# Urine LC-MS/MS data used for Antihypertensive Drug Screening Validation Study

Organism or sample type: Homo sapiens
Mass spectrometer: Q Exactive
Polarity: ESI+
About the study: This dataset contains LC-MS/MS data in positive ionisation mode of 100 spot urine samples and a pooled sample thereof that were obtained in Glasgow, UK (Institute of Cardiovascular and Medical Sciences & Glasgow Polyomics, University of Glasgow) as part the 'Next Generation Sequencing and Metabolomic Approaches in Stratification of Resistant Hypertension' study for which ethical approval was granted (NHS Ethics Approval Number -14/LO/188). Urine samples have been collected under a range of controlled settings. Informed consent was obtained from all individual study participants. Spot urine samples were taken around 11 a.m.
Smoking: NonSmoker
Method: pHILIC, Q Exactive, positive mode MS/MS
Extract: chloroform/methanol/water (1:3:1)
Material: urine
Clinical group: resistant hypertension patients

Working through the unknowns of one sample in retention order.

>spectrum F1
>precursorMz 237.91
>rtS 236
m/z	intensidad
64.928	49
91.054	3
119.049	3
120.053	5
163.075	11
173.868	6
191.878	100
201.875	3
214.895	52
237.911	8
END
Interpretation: Reads as inorganic or metal-containing ion. Confidence 0.80.

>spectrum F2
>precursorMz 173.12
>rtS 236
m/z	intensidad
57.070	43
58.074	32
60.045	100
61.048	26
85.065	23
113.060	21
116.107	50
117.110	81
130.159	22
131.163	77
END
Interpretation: Unassigned.

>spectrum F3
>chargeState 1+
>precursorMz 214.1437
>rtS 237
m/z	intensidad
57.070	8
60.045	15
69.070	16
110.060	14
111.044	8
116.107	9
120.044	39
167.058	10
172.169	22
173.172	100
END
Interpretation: Low-mass fragments fit 116.107 C6H14NO+, 111.044 C6H7O2+, 110.060 C6H8NO+, 69.070 C5H9+, 60.045 C2H6NO+, 57.070 C4H9+.

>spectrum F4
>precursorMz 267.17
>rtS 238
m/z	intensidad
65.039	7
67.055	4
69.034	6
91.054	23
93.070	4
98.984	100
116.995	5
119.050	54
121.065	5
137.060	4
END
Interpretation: Low-mass fragments fit 91.054 C7H7+, 69.034 C4H5O+, 65.039 C5H5+. Commonly read as 91.054 (benzyl or tropylium), though other structures fit.

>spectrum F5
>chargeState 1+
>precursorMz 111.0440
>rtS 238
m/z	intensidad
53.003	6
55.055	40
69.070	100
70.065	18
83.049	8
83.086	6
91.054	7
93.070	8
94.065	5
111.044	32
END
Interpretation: Low-mass fragments fit 83.049 C5H7O+, 55.055 C4H7+.

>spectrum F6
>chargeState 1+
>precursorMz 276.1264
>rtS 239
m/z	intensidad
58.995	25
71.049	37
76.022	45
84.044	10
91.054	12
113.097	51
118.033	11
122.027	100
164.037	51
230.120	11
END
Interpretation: Low-mass fragments fit 91.054 C7H7+, 84.044 C4H6NO+, 71.049 C4H7O+.

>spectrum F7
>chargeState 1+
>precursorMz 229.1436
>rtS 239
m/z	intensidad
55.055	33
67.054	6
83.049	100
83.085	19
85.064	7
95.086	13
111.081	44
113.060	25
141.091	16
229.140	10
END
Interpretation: Low-mass fragments fit 141.091 C8H13O2+, 113.060 C6H9O2+, 111.081 C7H11O+, 95.086 C7H11+, 85.064 C5H9O+, 83.085 C6H11+, 83.049 C5H7O+, 67.054 C5H7+.

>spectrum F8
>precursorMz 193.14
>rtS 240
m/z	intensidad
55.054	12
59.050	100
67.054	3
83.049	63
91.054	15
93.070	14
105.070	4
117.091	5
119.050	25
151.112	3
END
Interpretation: Low-mass fragments fit 117.091 C6H13O2+.

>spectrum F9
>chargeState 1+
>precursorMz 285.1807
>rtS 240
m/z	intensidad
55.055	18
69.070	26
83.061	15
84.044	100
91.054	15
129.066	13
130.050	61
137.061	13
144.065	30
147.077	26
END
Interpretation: Low-mass fragments fit 147.077 C5H11N2O3+, 130.050 C5H8NO3+, 129.066 C5H9N2O2+, 91.054 C7H7+, 84.044 C4H6NO+, 83.061 C4H7N2+, 69.070 C5H9+, 55.055 C4H7+. Commonly read as 84.044 (glutamate or glutamine fragment), though other structures fit.

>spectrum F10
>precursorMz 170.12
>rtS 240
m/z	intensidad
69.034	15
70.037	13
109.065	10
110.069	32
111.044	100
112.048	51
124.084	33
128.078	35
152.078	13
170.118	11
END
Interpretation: No annotation.

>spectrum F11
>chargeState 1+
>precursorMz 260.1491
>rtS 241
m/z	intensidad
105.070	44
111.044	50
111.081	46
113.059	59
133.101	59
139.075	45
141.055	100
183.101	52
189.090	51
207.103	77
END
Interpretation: Low-mass fragments fit 141.055 C7H9O3+, 111.081 C7H11O+, 111.044 C6H7O2+.

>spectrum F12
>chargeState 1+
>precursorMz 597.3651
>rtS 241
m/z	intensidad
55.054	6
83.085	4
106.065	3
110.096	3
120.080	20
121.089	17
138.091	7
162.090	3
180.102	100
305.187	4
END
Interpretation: Low-mass fragments fit 138.091 C8H12NO+, 120.080 C8H10N+, 55.054 C4H7+. Commonly read as 120.080 (phenylalanine immonium), though other structures fit.

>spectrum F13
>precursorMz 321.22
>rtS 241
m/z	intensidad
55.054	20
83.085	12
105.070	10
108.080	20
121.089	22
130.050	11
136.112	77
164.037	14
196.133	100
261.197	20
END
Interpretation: Low-mass fragments fit 108.080 C7H10N+, 105.070 C8H9+, 83.085 C6H11+, 55.054 C4H7+.

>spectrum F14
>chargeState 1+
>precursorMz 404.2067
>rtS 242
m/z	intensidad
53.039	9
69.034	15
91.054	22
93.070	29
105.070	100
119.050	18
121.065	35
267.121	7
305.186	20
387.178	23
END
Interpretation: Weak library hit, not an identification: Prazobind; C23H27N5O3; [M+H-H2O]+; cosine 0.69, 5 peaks. Low-mass fragments fit 121.065 C8H9O+, 105.070 C8H9+, 93.070 C7H9+, 91.054 C7H7+, 69.034 C4H5O+, 53.039 C4H5+. Commonly read as 91.054 (benzyl or tropylium), though other structures fit.

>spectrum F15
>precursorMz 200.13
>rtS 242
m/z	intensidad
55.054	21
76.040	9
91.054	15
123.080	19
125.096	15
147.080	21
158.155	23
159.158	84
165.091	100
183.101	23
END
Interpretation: Low-mass fragments fit 123.080 C8H11O+, 76.040 C2H6NO2+, 55.054 C4H7+.

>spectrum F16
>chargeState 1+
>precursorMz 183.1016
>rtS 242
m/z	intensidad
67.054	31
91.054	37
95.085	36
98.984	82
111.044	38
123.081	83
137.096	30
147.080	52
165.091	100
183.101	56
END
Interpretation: Low-mass fragments fit 137.096 C9H13O+, 123.081 C8H11O+, 111.044 C6H7O2+, 95.085 C7H11+, 91.054 C7H7+, 67.054 C5H7+. Commonly read as 91.054 (benzyl or tropylium), though other structures fit.

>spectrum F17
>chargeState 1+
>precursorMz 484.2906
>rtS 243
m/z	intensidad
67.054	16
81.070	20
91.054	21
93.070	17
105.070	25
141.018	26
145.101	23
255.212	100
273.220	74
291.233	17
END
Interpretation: Low-mass fragments fit 105.070 C8H9+, 93.070 C7H9+, 91.054 C7H7+, 81.070 C6H9+, 67.054 C5H7+. Commonly read as 91.054 (benzyl or tropylium), though other structures fit.

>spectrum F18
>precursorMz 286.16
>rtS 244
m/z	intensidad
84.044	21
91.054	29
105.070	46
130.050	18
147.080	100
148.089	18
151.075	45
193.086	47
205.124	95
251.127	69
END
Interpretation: Low-mass fragments fit 105.070 C8H9+, 91.054 C7H7+, 84.044 C4H6NO+. Commonly read as 91.054 (benzyl or tropylium), 84.044 (glutamate or glutamine fragment), though other structures fit.

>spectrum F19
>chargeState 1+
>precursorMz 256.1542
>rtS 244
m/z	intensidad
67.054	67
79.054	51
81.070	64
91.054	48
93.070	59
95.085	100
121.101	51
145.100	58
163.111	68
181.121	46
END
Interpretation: Low-mass fragments fit 121.101 C9H13+, 95.085 C7H11+, 93.070 C7H9+, 91.054 C7H7+, 81.070 C6H9+, 79.054 C6H7+, 67.054 C5H7+. Commonly read as 91.054 (benzyl or tropylium), though other structures fit.

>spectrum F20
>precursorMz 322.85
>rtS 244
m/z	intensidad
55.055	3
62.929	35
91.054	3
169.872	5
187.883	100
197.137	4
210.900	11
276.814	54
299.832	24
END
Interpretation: Reads as inorganic or metal-containing ion. Confidence 0.80.

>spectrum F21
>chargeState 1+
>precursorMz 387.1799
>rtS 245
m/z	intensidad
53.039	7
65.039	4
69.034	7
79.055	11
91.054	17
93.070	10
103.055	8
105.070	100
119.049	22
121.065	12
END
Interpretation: Low-mass fragments fit 121.065 C8H9O+, 105.070 C8H9+, 103.055 C8H7+, 93.070 C7H9+, 91.054 C7H7+, 79.055 C6H7+, 69.034 C4H5O+, 53.039 C4H5+. Commonly read as 91.054 (benzyl or tropylium), though other structures fit.

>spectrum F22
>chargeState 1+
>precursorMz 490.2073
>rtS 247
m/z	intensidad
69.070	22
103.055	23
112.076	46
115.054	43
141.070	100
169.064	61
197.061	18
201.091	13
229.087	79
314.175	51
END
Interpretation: Low-mass fragments fit 141.070 C11H9+, 115.054 C9H7+, 112.076 C6H10NO+, 103.055 C8H7+, 69.070 C5H9+.

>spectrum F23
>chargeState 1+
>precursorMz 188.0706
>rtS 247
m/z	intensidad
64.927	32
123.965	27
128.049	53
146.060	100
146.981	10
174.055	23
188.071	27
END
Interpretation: Low-mass fragments fit 128.049 C9H6N+.

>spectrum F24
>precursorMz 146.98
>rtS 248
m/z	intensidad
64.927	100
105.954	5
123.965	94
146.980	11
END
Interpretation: Reads as inorganic or metal-containing ion. Confidence 0.80.

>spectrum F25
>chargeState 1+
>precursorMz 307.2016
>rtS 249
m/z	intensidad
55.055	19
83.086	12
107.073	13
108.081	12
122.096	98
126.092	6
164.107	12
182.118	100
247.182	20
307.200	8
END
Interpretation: Low-mass fragments fit 164.107 C10H14NO+, 126.092 C7H12NO+, 108.081 C7H10N+, 83.086 C6H11+.

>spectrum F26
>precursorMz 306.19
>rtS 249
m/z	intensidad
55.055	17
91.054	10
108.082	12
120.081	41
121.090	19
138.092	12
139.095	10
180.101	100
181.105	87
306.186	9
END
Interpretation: Low-mass fragments fit 138.092 C8H12NO+, 120.081 C8H10N+, 91.054 C7H7+, 55.055 C4H7+. Commonly read as 120.081 (phenylalanine immonium), though other structures fit.

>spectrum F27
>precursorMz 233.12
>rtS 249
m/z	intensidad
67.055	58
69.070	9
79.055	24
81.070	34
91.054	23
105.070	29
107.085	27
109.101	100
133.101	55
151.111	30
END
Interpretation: Low-mass fragments fit 109.101 C8H13+, 81.070 C6H9+, 69.070 C5H9+, 67.055 C5H7+.

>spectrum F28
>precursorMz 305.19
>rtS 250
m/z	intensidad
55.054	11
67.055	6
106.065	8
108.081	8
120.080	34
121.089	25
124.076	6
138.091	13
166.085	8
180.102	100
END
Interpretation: Low-mass fragments fit 67.055 C5H7+, 55.054 C4H7+.

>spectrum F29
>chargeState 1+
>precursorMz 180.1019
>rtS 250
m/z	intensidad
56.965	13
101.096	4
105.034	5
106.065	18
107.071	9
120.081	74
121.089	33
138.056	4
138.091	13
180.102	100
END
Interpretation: Low-mass fragments fit 138.091 C8H12NO+, 120.081 C8H10N+, 106.065 C7H8N+, 101.096 C6H13O+. Commonly read as 120.081 (phenylalanine immonium), though other structures fit.

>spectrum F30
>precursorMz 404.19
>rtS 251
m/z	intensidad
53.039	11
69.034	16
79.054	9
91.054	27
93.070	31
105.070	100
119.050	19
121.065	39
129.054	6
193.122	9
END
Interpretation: Low-mass fragments fit 129.054 C6H9O3+, 121.065 C8H9O+, 105.070 C8H9+, 93.070 C7H9+, 91.054 C7H7+, 79.054 C6H7+, 69.034 C4H5O+, 53.039 C4H5+. Commonly read as 91.054 (benzyl or tropylium), though other structures fit.

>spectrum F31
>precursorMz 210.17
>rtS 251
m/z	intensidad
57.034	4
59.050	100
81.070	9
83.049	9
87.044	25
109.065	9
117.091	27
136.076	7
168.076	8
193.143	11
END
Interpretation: No confident match or formula.

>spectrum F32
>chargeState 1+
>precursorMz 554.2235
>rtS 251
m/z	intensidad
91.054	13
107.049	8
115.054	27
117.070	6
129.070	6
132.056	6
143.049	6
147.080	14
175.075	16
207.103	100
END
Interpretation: Low-mass fragments fit 143.049 C10H7O+, 129.070 C10H9+, 117.070 C9H9+, 115.054 C9H7+, 107.049 C7H7O+, 91.054 C7H7+.

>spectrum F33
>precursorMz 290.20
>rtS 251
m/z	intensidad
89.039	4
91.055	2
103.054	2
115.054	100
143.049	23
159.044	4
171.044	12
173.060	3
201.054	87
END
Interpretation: No annotation.

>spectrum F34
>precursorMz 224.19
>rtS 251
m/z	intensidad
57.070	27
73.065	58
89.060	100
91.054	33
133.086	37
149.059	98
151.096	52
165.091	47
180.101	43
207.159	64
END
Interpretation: Unassigned.
